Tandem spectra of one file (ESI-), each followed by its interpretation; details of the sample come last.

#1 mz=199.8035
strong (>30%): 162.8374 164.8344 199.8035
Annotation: Likely inorganic or metal-containing ion. This scan alone may not settle the call. Confidence 0.78. Observed at 1.3 min. Collision energy 30.

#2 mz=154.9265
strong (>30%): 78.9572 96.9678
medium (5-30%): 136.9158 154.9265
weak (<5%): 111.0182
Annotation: Likely inorganic or metal-containing ion. Confidence 0.80. Observed at 1.3 min. Collision energy 30.

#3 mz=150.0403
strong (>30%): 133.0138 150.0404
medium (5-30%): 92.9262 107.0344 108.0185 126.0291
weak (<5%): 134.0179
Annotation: Neutral losses: NH3 to 133.0138. Observed at 1.3 min. Collision energy 30.

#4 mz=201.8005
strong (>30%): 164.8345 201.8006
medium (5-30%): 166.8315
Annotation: Likely inorganic or metal-containing ion. This scan alone may not settle the call. Confidence 0.74. Observed at 1.3 min. Collision energy 30.

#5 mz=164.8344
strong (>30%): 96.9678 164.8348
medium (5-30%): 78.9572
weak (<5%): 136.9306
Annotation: Likely inorganic or metal-containing ion. Confidence 0.80. Observed at 1.3 min. Collision energy 30.

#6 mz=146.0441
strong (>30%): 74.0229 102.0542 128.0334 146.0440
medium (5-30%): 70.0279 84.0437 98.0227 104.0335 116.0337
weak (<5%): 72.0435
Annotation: Neutral losses: H2O to 128.0334, CH2O to 116.0337, CO2 to 102.0542. Observed at 1.3 min. Collision energy 30.

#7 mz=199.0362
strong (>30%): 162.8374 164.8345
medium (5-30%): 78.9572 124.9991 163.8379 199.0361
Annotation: Likely inorganic or metal-containing ion. Confidence 0.80. The spectrum may be mixed. Observed at 1.3 min. Collision energy 30.

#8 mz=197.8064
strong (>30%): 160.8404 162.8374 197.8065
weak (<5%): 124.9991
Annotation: Likely inorganic or metal-containing ion. This scan alone may not settle the call. Confidence 0.78. Observed at 1.4 min. Collision energy 30.

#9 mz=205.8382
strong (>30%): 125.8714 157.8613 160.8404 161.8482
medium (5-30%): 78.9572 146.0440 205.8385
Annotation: Likely inorganic or metal-containing ion. Confidence 0.80. Observed at 1.4 min. Collision energy 30.

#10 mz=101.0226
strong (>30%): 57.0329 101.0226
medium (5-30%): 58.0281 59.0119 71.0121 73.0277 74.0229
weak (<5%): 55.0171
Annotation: Neutral losses: CO to 73.0277, CH2O to 71.0121, C2H2O to 59.0119, CO2 to 57.0329. Observed at 1.4 min. Collision energy 30.

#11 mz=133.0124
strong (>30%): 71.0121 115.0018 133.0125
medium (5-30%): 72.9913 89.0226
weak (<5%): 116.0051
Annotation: Neutral losses: H2O to 115.0018, C2H4O2 to 72.9913. Observed at 1.4 min. Collision energy 30.

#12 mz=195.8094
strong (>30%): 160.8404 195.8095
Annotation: Likely inorganic or metal-containing ion. Confidence 0.80. Observed at 1.4 min. Collision energy 30.

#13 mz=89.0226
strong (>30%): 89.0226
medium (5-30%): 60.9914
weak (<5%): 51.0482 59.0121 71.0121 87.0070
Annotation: Neutral losses: H2O to 71.0121, C2H4 to 60.9914. Observed at 1.4 min. Collision energy 30.

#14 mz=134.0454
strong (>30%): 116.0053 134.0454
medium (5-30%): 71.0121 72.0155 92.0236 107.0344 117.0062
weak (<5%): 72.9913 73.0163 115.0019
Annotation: Neutral losses: HCN to 107.0344. The spectrum may be mixed. Observed at 1.4 min. Collision energy 30.

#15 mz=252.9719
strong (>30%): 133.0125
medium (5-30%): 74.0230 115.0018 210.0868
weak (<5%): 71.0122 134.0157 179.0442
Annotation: Best ion formula, uncertain: C4H7NaO9P-. This ion alone may not settle the call. Observed at 1.4 min. Collision energy 30.

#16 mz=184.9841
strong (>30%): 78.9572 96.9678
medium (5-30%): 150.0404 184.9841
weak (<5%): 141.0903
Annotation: Likely inorganic or metal-containing ion. This scan alone may not settle the call. Confidence 0.78. Observed at 1.4 min. Collision energy 30.

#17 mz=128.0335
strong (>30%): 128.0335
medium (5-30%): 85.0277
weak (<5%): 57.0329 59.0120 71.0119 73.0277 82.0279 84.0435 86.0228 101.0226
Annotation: Neutral losses: HCN to 101.0226, HNCO to 85.0277, CH2O2 to 82.0279. Observed at 1.4 min. Collision energy 30.

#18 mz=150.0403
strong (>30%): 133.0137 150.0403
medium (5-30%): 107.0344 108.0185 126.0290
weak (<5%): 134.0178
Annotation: Neutral losses: NH3 to 133.0137. Observed at 1.4 min. Collision energy 30.

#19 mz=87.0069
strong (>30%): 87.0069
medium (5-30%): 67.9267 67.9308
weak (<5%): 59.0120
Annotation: Likely inorganic or metal-containing ion. This scan alone may not settle the call. Confidence 0.78. Observed at 1.4 min. Collision energy 30.

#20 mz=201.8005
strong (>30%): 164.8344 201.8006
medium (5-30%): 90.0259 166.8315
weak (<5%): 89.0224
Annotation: Likely inorganic or metal-containing ion. Confidence 0.80. Observed at 1.4 min. Collision energy 30.

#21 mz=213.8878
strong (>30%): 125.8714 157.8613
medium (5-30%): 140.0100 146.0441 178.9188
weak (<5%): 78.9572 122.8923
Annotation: Likely inorganic or metal-containing ion. Confidence 0.80. Observed at 1.4 min. Collision energy 30.

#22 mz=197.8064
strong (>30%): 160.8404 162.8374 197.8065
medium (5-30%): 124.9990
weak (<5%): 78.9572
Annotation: Likely inorganic or metal-containing ion. This scan alone may not settle the call. Confidence 0.78. Observed at 1.5 min. Collision energy 30.

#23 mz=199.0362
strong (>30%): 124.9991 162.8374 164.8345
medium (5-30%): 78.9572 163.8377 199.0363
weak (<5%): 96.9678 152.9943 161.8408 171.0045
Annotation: Likely inorganic or metal-containing ion. This scan alone may not settle the call. Confidence 0.64. The spectrum may be mixed. Observed at 1.5 min. Collision energy 30.

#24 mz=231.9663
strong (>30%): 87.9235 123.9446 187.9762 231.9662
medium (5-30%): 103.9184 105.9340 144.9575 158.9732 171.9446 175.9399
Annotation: Likely inorganic or metal-containing ion. Confidence 0.80. Observed at 1.5 min. Collision energy 30.

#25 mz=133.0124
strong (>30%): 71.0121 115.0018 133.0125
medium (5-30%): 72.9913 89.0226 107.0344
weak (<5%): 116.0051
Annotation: Neutral losses: H2O to 115.0018. Observed at 1.5 min. Collision energy 30.

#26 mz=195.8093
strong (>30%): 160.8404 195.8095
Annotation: Likely inorganic or metal-containing ion. Confidence 0.80. Observed at 1.5 min. Collision energy 30.

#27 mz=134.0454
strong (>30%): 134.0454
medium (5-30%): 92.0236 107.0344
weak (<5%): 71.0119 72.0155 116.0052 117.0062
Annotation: Composition C4H8NO4-; not identified further. This scan alone may not settle the call. Confidence 0.91. Observed at 1.5 min. Collision energy 30.
Peak formulas, by exact mass: 134.0454 = precursor; 107.0344 = C3H7O4- (HCN lost)

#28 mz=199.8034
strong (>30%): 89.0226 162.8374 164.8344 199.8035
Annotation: Likely inorganic or metal-containing ion. Confidence 0.80. Observed at 1.5 min. Collision energy 30.

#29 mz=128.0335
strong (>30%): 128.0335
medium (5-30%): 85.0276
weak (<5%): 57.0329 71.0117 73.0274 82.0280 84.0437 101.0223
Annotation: Neutral losses: HCN to 101.0223, HNCO to 85.0276. Observed at 1.5 min. Collision energy 30.

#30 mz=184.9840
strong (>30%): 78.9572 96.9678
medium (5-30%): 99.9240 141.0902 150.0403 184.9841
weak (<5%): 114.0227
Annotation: Likely inorganic or metal-containing ion. Confidence 0.80. Observed at 1.5 min. Collision energy 30.

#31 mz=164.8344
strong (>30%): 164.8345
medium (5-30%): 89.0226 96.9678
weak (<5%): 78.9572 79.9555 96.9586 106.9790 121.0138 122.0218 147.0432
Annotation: Likely inorganic or metal-containing ion. Confidence 0.80. Observed at 1.5 min. Collision energy 30.

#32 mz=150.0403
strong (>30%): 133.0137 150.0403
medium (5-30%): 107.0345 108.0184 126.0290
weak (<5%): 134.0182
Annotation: Neutral losses: NH3 to 133.0137. Observed at 1.5 min. Collision energy 30.

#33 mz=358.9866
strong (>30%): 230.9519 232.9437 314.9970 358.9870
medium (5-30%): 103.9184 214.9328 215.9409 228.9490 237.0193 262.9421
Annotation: Likely inorganic or metal-containing ion. Confidence 0.80. Observed at 1.5 min. Collision energy 30.

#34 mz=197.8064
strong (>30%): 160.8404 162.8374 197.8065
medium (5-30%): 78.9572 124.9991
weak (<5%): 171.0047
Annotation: Likely inorganic or metal-containing ion. Confidence 0.80. Observed at 1.5 min. Collision energy 30.

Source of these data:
Organism or sample type: Homo sapiens
Method: negative mode, HSS T3 reversed phase
Treatment: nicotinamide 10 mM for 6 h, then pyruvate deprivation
Time: 72 h pyruvate deprivation
Strain: RKO
Genotype: SIRT3 knockdown (shSIRT3)
Material: colorectal cancer cells
Data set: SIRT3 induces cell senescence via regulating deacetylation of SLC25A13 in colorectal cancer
